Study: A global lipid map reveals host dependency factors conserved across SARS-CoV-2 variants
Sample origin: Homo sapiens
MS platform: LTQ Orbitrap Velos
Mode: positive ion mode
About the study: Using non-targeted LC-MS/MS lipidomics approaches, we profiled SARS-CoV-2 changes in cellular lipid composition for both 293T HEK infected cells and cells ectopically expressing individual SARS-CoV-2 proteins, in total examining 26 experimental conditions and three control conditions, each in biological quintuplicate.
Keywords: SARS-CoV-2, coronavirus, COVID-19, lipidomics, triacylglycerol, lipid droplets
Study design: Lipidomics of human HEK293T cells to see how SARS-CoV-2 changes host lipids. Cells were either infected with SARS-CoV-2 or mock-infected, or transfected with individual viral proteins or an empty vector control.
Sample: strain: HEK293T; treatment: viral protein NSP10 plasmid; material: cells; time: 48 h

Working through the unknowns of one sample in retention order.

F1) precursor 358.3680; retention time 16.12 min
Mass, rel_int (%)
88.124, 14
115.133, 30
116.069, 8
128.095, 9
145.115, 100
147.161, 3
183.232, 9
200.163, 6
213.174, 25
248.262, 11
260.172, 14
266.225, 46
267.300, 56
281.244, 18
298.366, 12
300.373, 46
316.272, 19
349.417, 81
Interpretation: Tentative composition C22H48NO2+. Some main peaks are unassigned, so the spectrum may be mixed.

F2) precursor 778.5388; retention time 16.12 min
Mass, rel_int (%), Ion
184.004, 100, 
207.937, 34, 
209.066, 2, 
550.327, 2, 
570.561, 15, C39H72NO+
571.558, 10, 
592.520, 7, 
593.527, 5, 
610.543, 1, 
679.567, 12, 
680.562, 5, C44H74NO4+ (H3PO4 lost)
690.493, 18, 
691.508, 12, C41H72O6P+ (C3H5NO2 lost)
717.526, 2, 
718.450, 4, 
719.410, 1, 
759.604, 1, 
Interpretation: Likely the lipid PC 36:6 (C44H76NO8P, [M+H]+). Estimated probability 0.71.

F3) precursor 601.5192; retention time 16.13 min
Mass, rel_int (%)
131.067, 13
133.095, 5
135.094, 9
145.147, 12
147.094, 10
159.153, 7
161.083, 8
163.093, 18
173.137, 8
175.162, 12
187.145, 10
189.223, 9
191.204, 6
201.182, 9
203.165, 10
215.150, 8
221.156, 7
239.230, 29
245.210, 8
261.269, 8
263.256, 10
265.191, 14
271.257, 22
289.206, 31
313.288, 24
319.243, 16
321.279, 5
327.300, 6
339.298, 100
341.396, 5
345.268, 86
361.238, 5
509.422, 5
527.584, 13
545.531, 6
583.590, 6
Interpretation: Tentative composition C39H69O4+. This scan alone may not settle the call. Some main peaks are unassigned, so the spectrum may be mixed.
